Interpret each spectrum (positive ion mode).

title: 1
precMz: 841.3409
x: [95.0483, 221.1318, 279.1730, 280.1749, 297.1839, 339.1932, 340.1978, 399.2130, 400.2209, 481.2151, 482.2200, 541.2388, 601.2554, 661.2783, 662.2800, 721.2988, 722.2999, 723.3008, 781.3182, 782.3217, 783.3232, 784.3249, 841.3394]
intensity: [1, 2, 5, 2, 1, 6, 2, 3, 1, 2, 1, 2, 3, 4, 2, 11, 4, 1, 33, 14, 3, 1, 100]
Neutral losses: C2H4O2 to 781.3182, C6H12O6 to 661.2783. No formula scored well. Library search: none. Retention 5.7 min.

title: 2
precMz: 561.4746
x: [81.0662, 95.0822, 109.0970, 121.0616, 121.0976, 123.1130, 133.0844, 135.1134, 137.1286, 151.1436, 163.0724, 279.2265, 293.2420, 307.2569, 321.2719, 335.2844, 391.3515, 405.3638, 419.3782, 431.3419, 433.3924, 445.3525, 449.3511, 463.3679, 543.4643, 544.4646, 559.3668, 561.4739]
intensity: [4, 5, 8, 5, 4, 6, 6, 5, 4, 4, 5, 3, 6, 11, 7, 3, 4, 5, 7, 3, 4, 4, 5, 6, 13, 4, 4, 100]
Neutral losses: H2O to 543.4643. By mass alone: 121.0976 C4H13N2O2+. No formula scored well. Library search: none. Retention 6.9 min.

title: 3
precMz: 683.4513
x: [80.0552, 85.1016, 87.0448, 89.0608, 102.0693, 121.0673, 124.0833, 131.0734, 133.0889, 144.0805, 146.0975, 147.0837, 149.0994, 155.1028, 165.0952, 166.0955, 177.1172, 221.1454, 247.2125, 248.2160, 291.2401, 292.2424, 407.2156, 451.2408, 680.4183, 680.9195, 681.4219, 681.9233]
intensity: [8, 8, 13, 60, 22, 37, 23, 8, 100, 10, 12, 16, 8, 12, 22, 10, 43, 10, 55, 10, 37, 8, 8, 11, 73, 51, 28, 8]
By mass alone: 146.0975 C10H12N+, 89.0608 C4H9O2+, 87.0448 C4H7O2+, 85.1016 C6H13+. Often a marker: 89.0608 (polyethylene glycol unit); isomers are possible. No formula scored well. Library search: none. Retention 7.0 min.

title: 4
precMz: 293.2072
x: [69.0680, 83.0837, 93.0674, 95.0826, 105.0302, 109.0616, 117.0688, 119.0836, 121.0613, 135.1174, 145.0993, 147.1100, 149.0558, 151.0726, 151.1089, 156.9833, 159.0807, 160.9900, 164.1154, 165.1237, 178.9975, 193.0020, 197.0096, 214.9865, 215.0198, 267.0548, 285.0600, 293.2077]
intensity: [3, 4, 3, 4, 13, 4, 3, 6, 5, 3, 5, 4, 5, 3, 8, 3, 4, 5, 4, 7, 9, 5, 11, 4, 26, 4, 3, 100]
By mass alone: 165.1237 C6H17N2O3+, 135.1174 C10H15+. No formula scored well. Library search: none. Retention 6.3 min.

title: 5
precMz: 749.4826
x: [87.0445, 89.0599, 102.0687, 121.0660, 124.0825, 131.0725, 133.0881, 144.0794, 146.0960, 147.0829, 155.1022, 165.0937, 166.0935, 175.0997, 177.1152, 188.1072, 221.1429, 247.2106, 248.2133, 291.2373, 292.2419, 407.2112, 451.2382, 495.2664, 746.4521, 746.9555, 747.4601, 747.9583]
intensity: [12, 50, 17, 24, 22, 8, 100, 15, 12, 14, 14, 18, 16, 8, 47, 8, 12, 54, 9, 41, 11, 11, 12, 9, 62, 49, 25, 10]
By mass alone: 121.0660 C8H9O+, 89.0599 C4H9O2+, 87.0445 C4H7O2+. Often a marker: 89.0599 (polyethylene glycol unit); isomers are possible. No formula scored well. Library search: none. Retention 7.0 min.

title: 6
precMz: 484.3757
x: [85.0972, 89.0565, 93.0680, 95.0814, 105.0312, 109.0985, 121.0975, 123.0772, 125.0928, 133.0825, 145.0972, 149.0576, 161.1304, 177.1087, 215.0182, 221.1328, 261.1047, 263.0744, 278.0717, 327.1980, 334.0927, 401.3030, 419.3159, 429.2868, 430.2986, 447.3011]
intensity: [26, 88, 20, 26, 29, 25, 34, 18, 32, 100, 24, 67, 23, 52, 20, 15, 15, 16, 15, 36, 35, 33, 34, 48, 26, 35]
By mass alone: 145.0972 C6H13N2O2+, 121.0975 C4H13N2O2+. No formula scored well. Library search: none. Retention 6.4 min.

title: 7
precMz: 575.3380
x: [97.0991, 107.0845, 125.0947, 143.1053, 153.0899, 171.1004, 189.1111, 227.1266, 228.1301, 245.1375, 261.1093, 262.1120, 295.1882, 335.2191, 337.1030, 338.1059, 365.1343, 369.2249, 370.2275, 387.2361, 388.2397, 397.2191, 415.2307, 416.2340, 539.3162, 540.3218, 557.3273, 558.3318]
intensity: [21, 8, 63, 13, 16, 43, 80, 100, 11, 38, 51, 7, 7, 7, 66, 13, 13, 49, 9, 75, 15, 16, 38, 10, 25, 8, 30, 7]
Neutral losses: H2O to 557.3273, 2 H2O to 539.3162. No formula scored well. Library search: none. Retention 5.7 min.

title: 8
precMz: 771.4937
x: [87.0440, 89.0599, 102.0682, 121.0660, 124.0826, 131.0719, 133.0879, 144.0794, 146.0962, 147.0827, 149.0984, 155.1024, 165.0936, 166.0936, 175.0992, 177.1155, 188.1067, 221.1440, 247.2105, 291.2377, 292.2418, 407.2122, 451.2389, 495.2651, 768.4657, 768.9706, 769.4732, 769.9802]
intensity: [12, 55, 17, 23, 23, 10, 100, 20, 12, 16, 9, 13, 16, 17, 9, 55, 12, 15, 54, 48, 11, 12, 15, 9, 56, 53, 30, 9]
By mass alone: 121.0660 C8H9O+, 89.0599 C4H9O2+, 87.0440 C4H7O2+. Often a marker: 89.0599 (polyethylene glycol unit); isomers are possible. No formula scored well. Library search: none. Retention 7.0 min.

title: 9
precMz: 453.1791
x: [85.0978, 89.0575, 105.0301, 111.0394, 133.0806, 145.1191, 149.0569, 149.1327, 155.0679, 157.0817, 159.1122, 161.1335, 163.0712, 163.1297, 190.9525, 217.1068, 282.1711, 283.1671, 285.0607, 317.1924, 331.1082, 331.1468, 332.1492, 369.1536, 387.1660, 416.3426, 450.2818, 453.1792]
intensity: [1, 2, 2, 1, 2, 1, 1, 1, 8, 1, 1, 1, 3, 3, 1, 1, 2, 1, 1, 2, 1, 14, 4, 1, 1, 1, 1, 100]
By mass alone: 161.1335 C12H17+, 149.1327 C11H17+. No formula scored well. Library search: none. Retention 6.7 min.

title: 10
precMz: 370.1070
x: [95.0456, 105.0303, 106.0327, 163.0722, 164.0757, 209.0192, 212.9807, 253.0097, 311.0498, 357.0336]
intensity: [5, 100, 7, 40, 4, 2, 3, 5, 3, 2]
Tentative composition C18H21KNO5+. Another ion of the same compound would help confirm this. Retention 6.8 min.

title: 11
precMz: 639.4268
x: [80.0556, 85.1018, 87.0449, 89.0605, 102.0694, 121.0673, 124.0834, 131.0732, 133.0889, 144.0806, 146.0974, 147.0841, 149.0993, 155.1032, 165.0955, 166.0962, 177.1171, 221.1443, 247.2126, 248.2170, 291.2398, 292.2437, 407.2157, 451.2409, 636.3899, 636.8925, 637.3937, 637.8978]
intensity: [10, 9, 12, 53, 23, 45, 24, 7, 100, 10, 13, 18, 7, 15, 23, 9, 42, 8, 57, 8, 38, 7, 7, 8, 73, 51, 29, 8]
By mass alone: 146.0974 C10H12N+, 89.0605 C4H9O2+, 87.0449 C4H7O2+, 85.1018 C6H13+. Often a marker: 89.0605 (polyethylene glycol unit); isomers are possible. No formula scored well. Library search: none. Retention 7.0 min.

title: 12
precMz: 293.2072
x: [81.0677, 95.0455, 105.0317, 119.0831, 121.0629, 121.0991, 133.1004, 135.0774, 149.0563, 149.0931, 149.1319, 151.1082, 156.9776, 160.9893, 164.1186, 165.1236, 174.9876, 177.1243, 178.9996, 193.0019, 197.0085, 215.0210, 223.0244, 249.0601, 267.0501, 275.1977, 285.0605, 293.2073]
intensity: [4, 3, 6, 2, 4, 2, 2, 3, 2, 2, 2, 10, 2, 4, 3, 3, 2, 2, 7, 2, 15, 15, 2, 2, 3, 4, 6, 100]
By mass alone: 165.1236 C6H17N2O3+, 151.1082 C5H15N2O3+. No formula scored well. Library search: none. Retention 6.3 min.

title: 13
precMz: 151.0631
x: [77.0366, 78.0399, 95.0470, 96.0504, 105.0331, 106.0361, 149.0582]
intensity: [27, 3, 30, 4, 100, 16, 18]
Ion C6H7N4O+, likely [M+H]+ of C6H6N4O; structure open. This scan alone may not settle the call. (p = 0.78). Retention 6.0 min.
Peaks:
- 105.0331 C5H3N3+•

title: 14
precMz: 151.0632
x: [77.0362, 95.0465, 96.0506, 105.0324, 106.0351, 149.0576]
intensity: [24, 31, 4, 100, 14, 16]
Ion C6H7N4O+, likely [M+H]+ of C6H6N4O; structure open. This scan alone may not settle the call. (p = 0.77). Retention 6.2 min.
Peaks:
- 105.0324 C5H3N3+•

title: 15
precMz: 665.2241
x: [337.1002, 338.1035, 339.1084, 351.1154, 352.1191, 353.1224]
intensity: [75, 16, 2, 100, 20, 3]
Formula candidates: C35H37O13+, score 0.09. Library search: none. Retention 6.4 min.

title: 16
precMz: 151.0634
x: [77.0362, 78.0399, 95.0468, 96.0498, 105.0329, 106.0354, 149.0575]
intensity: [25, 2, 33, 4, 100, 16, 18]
Ion C6H7N4O+, likely [M+H]+ of C6H6N4O; structure open. This scan alone may not settle the call. (p = 0.79). Retention 6.2 min.
Peaks:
- 105.0329 C5H3N3+•

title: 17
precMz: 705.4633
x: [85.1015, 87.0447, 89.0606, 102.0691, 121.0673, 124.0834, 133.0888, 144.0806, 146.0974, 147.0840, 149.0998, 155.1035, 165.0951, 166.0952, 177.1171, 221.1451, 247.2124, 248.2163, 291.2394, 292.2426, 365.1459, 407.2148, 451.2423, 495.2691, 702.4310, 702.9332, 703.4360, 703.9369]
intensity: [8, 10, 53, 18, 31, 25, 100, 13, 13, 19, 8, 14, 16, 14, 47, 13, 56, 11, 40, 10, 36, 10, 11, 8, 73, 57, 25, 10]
By mass alone: 146.0974 C10H12N+, 89.0606 C4H9O2+, 87.0447 C4H7O2+, 85.1015 C6H13+. Often a marker: 89.0606 (polyethylene glycol unit); isomers are possible. No formula scored well. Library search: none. Retention 7.0 min.

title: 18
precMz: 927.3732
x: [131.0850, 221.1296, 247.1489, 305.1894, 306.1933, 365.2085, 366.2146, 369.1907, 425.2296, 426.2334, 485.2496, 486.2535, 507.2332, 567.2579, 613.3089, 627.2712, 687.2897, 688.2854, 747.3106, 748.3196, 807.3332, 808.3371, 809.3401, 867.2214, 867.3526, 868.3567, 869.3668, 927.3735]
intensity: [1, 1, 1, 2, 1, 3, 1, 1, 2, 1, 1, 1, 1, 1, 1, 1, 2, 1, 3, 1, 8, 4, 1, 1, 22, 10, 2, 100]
Neutral losses: C2H4O2 to 867.3526, C6H12O6 to 747.3106. No formula scored well. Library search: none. Retention 5.9 min.

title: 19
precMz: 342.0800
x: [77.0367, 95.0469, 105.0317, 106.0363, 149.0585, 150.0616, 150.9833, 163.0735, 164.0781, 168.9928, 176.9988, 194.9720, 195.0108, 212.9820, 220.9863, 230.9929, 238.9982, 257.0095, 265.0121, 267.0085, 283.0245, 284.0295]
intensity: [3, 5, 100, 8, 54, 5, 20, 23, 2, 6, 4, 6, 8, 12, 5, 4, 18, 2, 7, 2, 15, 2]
Probably not a sample metabolite as such: calcium adduct ion, CaC17H19N2OCl+. (p = 0.55). Retention 6.0 min.

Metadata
Source: Homo sapiens
MS platform: maXis
Study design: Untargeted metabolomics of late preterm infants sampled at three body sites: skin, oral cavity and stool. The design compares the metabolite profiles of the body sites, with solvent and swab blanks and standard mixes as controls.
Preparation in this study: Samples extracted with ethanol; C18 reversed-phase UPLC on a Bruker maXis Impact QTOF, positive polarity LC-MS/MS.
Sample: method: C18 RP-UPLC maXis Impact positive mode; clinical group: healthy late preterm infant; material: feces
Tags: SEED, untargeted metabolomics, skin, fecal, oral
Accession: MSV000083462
